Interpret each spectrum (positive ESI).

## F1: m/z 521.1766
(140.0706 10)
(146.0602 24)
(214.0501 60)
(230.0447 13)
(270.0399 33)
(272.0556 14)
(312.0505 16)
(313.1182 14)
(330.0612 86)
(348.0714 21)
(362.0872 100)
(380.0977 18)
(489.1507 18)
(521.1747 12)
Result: Neutral losses: CH4O to 489.1507. Tentative formulas, best first: C24H29N2O11+ (score 0.64, explains 100%). If C24H29N2O11+: fragments: 489.1507 C23H25N2O10+, 380.0977 C17H18NO9+, 362.0872 C17H16NO8+, 348.0714 C16H14NO8+, 330.0612 C16H12NO7+, 313.1182 C17H17N2O4+, 312.0505 C16H10NO6+, 272.0556 C14H10NO5+, 270.0399 C14H8NO5+, 230.0447 C12H8NO4+, 214.0501 C12H8NO3+, 146.0602 C9H8NO+, 140.0706 C7H10NO2+. CE 27.5.

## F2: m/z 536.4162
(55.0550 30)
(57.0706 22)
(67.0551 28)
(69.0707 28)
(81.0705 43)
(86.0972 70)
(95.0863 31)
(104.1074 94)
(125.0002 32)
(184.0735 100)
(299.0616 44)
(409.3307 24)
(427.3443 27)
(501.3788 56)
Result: Neutral losses: H2O + NH3 to 501.3788. Small ions: 104.1074 C5H14NO+, 81.0705 C6H9+. Commonly read as 104.1074 (choline), though other structures fit. CE 27.5.

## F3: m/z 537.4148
(57.0708 52) "C4H9+"
(67.0551 83) "C5H7+"
(79.0549 83) "C6H7+"
(81.0706 56) "C6H9+"
(91.0547 61) "C7H7+"
(93.0705 74) "C7H9+"
(95.0861 58) "C7H11+"
(105.0703 55) "C8H9+"
(119.0857 40) "C9H11+"
(147.1169 42) "C11H15+"
(207.1378 31) "C13H19O2+"
(281.1747 100) "C16H25O4+"
(313.2737 52) "C19H37O3+"
(519.4042 85) "C32H55O5+ (H2O lost)"
Result: Tentative composition C32H57O6+. CE 27.5.

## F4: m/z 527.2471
(81.0705 6) "C6H9+"
(91.0548 4) "C7H7+"
(93.0705 4) "C7H9+"
(95.0861 4) "C7H11+"
(105.0704 4) "C8H9+"
(119.0861 4) "C9H11+"
(139.0391 5) "C7H7O3+"
(279.1941 4) "C15H28NaO3+"
(365.2327 4) "C21H33O5+"
(441.2452 7) "C21H38NaO8+ (C3H2O3 lost)"
(465.2465 9) "C23H38NaO8+ (CH2O3 lost)"
(483.2572 21) "C23H40NaO9+ (CO2 lost)"
(509.2356 24) "C24H38NaO10+ (H2O lost)"
(527.2463 100) "C24H40NaO11+ precursor"
Result: Ion C24H40NaO11+, likely [M+Na]+ of C24H40O11; structure open. (p = 0.82). CE 27.5.

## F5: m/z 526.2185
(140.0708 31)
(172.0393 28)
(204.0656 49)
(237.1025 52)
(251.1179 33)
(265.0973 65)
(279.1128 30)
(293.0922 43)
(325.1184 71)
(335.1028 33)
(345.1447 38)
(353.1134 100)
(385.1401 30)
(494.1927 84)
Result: Neutral losses: CH4O to 494.1927. Tentative formulas, best first: C27H32N3O8+ (score 0.69, explains 100%). Top candidate: [M+H]+ of C27H31N3O8. If C27H32N3O8+: fragment formulas: 494.1927 C26H28N3O7+, 385.1401 C20H21N2O6+, 353.1134 C19H17N2O5+, 345.1447 C18H21N2O5+, 335.1028 C19H15N2O4+, 325.1184 C18H17N2O4+, 293.0922 C17H13N2O3+, 279.1128 C17H15N2O2+, 265.0973 C16H13N2O2+, 251.1179 C16H15N2O+, 237.1025 C15H13N2O+, 204.0656 C11H10NO3+, 172.0393 C10H6NO2+, 140.0708 C7H10NO2+. CE 27.5.

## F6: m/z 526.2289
(81.0706 9) "C6H9+"
(91.0550 15) "C7H7+"
(93.0705 13) "C7H9+"
(95.0862 12) "C7H11+"
(121.0652 49) "C8H9O+"
(137.0598 55) "C8H9O2+"
(138.0916 13)
(149.0599 14) "C9H9O2+"
(151.0756 39) "C9H11O2+"
(157.0649 9) "C11H9O+"
(175.0755 19) "C11H11O2+"
(271.0964 17) "C16H15O4+"
(299.1280 27) "C18H19O4+"
(317.1385 100) "C18H21O5+"
Result: Tentatively 4,7'-Epoxy-3'-methoxy-4',5,9,9'-lignanetetrol 9'-glucoside, COc1cc(C2Oc3c(O)cc(CCCO)cc3C2COC2OC(CO)C(O)C(O)C2O)ccc1O or a related isomer (C25H32O11, [M+NH4]+). Class: 2-arylbenzofuran flavonoids. (p = 0.52). CE 27.5.

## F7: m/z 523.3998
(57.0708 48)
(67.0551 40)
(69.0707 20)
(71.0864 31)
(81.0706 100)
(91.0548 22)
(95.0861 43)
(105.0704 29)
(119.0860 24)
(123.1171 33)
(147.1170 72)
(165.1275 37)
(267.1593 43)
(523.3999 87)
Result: Small ions: 165.1275 C11H17O+, 147.1170 C11H15+, 123.1171 C9H15+, 119.0860 C9H11+, 105.0704 C8H9+, 95.0861 C7H11+, 91.0548 C7H7+. Commonly read as 91.0548 (benzyl or tropylium), though other structures fit. CE 27.5.

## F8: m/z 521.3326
(67.0551 42) "C5H7+"
(69.0708 73) "C5H9+"
(81.0706 100) "C6H9+"
(93.0705 63) "C7H9+"
(95.0862 60) "C7H11+"
(107.0860 37) "C8H11+"
(109.1020 37) "C8H13+"
(121.1014 55) "C9H13+"
(195.0652 53) "C10H11O4+"
(223.0968 47) "C12H15O4+"
(256.0043 57)
(257.0076 50)
(258.0015 50)
(485.2540 75)
Result: Tentative composition C26H49O10+. (p = 0.59). CE 27.5.

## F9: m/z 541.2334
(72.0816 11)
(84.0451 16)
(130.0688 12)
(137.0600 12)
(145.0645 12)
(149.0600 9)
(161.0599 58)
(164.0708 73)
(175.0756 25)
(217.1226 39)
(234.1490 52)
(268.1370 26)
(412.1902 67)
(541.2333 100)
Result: Neutral losses: C5H7NO3 to 412.1902. Small ions: 145.0645 C10H9O+, 137.0600 C8H9O2+. CE 27.5.

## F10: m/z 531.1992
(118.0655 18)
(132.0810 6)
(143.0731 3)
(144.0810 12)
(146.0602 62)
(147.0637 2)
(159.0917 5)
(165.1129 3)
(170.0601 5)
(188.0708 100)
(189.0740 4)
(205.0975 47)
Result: Small ions: 159.0917 C10H11N2+, 144.0810 C10H10N+, 132.0810 C9H10N+, 118.0655 C8H8N+. Tentative formulas, best first: C27H27N6O6+ (score 0.20, explains 96%). CE 27.5.

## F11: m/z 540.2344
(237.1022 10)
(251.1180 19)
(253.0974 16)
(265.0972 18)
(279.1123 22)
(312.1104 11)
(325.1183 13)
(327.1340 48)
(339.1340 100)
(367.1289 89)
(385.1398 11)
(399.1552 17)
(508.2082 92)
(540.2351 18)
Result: Neutral losses: CH4O to 508.2082. Tentative formulas, best first: C28H34N3O8+ (score 0.39, explains 100%). CE 27.5.

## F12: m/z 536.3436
(67.0551 34) "C5H7+"
(69.0707 50) "C5H9+"
(81.0706 82) "C6H9+"
(93.0706 59) "C7H9+"
(95.0860 56) "C7H11+"
(107.0862 43) "C8H11+"
(109.1016 78) "C8H13+"
(121.1014 55) "C9H13+"
(123.1173 34) "C9H15+"
(132.0447 42)
(299.0614 35)
(303.2321 100)
(321.2428 93)
(339.2532 36) "C20H35O4+"
Result: Tentative composition C26H50NO10+. (p = 0.85). CE 27.5.

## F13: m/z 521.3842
(55.0552 14) "C4H7+"
(57.0708 26) "C4H9+"
(67.0551 22) "C5H7+"
(71.0863 18) "C5H11+"
(79.0550 24) "C6H7+"
(81.0706 26) "C6H9+"
(93.0705 31) "C7H9+"
(95.0862 41) "C7H11+"
(107.0861 23) "C8H11+"
(135.1170 39) "C10H15+"
(145.1014 21) "C11H13+"
(163.1120 52) "C11H15O+"
(227.1280 100) "C12H19O4+"
(521.3845 61) "C31H53O6+ precursor"
Result: Tentative composition C31H53O6+. (p = 0.81). CE 27.5.

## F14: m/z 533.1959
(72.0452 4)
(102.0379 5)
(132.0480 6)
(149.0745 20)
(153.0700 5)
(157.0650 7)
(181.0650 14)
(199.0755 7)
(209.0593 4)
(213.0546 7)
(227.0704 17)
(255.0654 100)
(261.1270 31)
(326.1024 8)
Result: Tentative formulas, best first: C26H33N2O8S+ (score 0.45, explains 84%). CE 27.5.

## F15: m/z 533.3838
(55.0552 58) "C4H7+"
(67.0551 88) "C5H7+"
(69.0707 46) "C5H9+"
(79.0550 48) "C6H7+"
(81.0706 100) "C6H9+"
(91.0548 74) "C7H7+"
(93.0705 64) "C7H9+"
(95.0860 62) "C7H11+"
(97.0654 61) "C6H9O+"
(105.0703 66) "C8H9+"
(107.0861 51) "C8H11+"
(119.0859 54) "C9H11+"
(131.0859 54) "C10H11+"
(515.3722 45) "C32H51O5+ (H2O lost)"
Result: Ion C32H53O6+, likely [M+H]+ of C32H52O6; structure open. (p = 0.73). CE 27.5.

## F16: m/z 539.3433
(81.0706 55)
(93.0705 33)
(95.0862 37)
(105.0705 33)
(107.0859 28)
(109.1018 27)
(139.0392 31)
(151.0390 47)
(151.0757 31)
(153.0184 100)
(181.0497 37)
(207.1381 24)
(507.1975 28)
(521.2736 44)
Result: Small ions: 151.0757 C9H11O2+, 139.0392 C7H7O3+, 109.1018 C8H13+, 107.0859 C8H11+, 105.0705 C8H9+, 95.0862 C7H11+. CE 27.5.

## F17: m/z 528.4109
(55.0551 9) "C4H7+"
(57.0708 50) "C4H9+"
(59.0500 19) "C3H7O+"
(67.0551 10) "C5H7+"
(71.0863 100) "C5H11+"
(79.0549 8) "C6H7+"
(81.0707 10) "C6H9+"
(85.1018 54) "C6H13+"
(87.0446 10) "C4H7O2+"
(89.0603 85) "C4H9O2+"
(133.0860 74) "C6H13O3+"
(177.1121 27) "C8H17O4+"
(185.1903 9) "C12H25O+"
(327.2014 20) "C14H31O8+"
Result: Tentatively CCCCCCCCCCOCCOCCOCCOCCOCCOCCOCCOCCO or a related isomer (C26H54O9, [M+NH4]+). Class: Organooxygen compounds. (p = 0.67). CE 27.5.
Ranked candidates for C26H54O9 [M+NH4]+: 67% CCCCCCCCCCOCCOCCOCCOCCOCCOCCOCCOCCO; 33% not listed

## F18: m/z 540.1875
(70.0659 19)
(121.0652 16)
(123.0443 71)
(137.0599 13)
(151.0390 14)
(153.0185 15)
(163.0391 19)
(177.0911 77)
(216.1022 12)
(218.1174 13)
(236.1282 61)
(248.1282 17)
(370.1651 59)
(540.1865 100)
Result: Small ions: 137.0599 C8H9O2+, 123.0443 C7H7O2+, 121.0652 C8H9O+. Tentative formulas, best first: C28H30NO10+ (score 0.48, explains 85%). CE 27.5.

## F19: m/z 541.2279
(81.0342 6) "C5H5O+"
(85.0292 7) "C4H5O2+"
(127.0390 8) "C6H7O3+"
(139.0391 11) "C7H7O3+"
(153.0185 100) "C7H5O4+"
(171.0291 11) "C7H7O5+"
(209.1534 6) "C13H21O2+"
(313.0364 7)
(315.0715 16) "C13H15O9+"
(328.1366 7)
(340.1374 14)
(368.1332 12)
(509.2138 16)
(541.2297 6) "C26H37O12+ precursor"
Result: Ion C26H37O12+, likely [M+H]+ of C26H36O12; structure open. (p = 0.84). CE 27.5.
Ranked candidates for C26H36O12 [M+H]+: 33% CC(CCC1C2(C)COC1(C)CC(=O)C2)OC1OC(COC(=O)c2cc(O)c(O)c(O)c2)C(O)C(O)C1O; 67% not listed

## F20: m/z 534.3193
(60.0817 19) "C3H10N+"
(71.0738 7)
(86.0971 54) "C5H12N+"
(93.0704 2)
(98.9846 4) "H4O4P+"
(104.1075 100) "C5H14NO+"
(125.0001 29) "C2H6O4P+"
(184.0735 95) "C5H15NO4P+"
(498.2971 7) "C26H45NO6P+ (2 H2O lost)"
(516.3088 32) "C26H47NO7P+ (H2O lost)"
Result: Probably PC 18:2, C26H48NO8P, as [M+H]+. (p = 0.87). CE 27.5.

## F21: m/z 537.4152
(57.0708 29) "C4H9+"
(67.0551 32) "C5H7+"
(79.0550 32) "C6H7+"
(81.0706 28) "C6H9+"
(91.0548 25) "C7H7+"
(93.0705 29) "C7H9+"
(95.0861 24) "C7H11+"
(147.1169 18) "C11H15+"
(281.1750 48) "C16H25O4+"
(281.2950 31)
(282.2791 100)
(299.3058 24)
(313.2742 21) "C19H37O3+"
(519.4050 41) "C32H55O5+ (H2O lost)"
Result: Tentative composition C32H57O6+. (p = 0.78). CE 27.5.

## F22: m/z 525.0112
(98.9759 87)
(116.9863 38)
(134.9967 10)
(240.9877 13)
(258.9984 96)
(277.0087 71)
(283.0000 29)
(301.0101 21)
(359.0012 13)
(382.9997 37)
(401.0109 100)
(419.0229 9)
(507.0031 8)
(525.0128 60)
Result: Unassigned. CE 27.5.

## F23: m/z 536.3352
(60.0817 5) "C3H10N+"
(71.0738 2)
(86.0971 30) "C5H12N+"
(98.9848 4)
(104.1075 5) "C5H14NO+"
(125.0002 19) "C2H6O4P+"
(184.0735 100) "C5H15NO4P+"
(299.0615 3)
(518.3242 5) "C26H49NO7P+ (H2O lost)"
Result: Ion C26H51NO8P+, likely [M+H]+ of C26H50NO8P; structure open. Class: Glycerophospholipids. (p = 0.97). CE 27.5.

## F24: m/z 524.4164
(57.0708 100) "C4H9+"
(59.0500 40) "C3H7O+"
(71.0863 74) "C5H11+"
(73.0292 41) "C3H5O2+"
(81.0706 5) "C6H9+"
(85.1018 56) "C6H13+"
(89.0601 4)
(99.1174 12) "C7H15+"
(101.0968 4) "C6H13O+"
(117.0914 17) "C6H13O2+"
(133.0861 4)
(155.1796 7) "C11H23+"
(213.2215 12) "C14H29O+"
(271.2630 15) "C17H35O2+"
Result: Ion C27H58NO8+, likely [M+NH4]+ of C27H54O8; structure open. (p = 0.84). CE 27.5.

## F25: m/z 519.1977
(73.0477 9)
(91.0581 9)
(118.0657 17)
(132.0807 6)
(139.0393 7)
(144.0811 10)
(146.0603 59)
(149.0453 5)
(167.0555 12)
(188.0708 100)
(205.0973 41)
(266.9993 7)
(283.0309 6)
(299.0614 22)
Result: Small ions: 144.0811 C10H10N+, 139.0393 C7H7O3+, 132.0807 C9H10N+, 118.0657 C8H8N+. CE 27.5.

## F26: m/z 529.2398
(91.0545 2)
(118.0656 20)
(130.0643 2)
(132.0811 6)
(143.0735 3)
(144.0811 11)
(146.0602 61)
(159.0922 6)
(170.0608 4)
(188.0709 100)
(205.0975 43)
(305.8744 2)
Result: Small ions: 159.0922 C10H11N2+, 144.0811 C10H10N+, 132.0811 C9H10N+, 118.0656 C8H8N+. Tentative formulas, best first: C24H37N2O11+ (score 0.45, explains 86%). CE 27.5.

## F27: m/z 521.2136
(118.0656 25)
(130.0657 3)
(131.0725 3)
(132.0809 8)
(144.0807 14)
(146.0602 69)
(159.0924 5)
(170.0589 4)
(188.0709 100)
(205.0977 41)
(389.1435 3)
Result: Small ions: 144.0807 C10H10N+, 132.0809 C9H10N+, 118.0656 C8H8N+. Tentative formulas, best first: C25H33N2O10+ (score 0.48, explains 92%). CE 27.5.

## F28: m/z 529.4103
(55.0552 54) "C4H7+"
(57.0708 43) "C4H9+"
(67.0551 82) "C5H7+"
(69.0707 69) "C5H9+"
(79.0550 48) "C6H7+"
(81.0706 100) "C6H9+"
(83.0862 54) "C6H11+"
(93.0705 51) "C7H9+"
(95.0861 81) "C7H11+"
(109.1016 38) "C8H13+"
(121.1015 39) "C9H13+"
(399.3472 55) "C24H47O4+"
(437.3641 47) "C27H49O4+ (C3H8O3 lost)"
(455.3740 49) "C27H51O5+ (C3H6O2 lost)"
Result: Tentative composition C30H57O7+. (p = 0.65). CE 27.5.

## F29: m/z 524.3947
(55.0552 13) "C4H7+"
(57.0344 14) "C3H5O+"
(57.0708 15) "C4H9+"
(67.0551 100) "C5H7+"
(79.0549 26) "C6H7+"
(81.0706 48) "C6H9+"
(91.0548 19) "C7H7+"
(93.0704 24) "C7H9+"
(95.0862 24) "C7H11+"
(109.1016 58) "C8H13+"
(173.1178 18) "C9H17O3+"
(229.1434 56) "C12H21O4+"
(335.2580 65) "C21H35O3+"
(489.3582 34) "C30H49O5+ (H2O + NH3 lost)"
Result: Tentative composition C30H54NO6+. CE 27.5.

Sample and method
Source given for the study: Calliandra haematocephala
MS platform: Q Exactive
Data set: Reference metabolome of Calliandra haematocephala, several tissues, redundant spectra removed
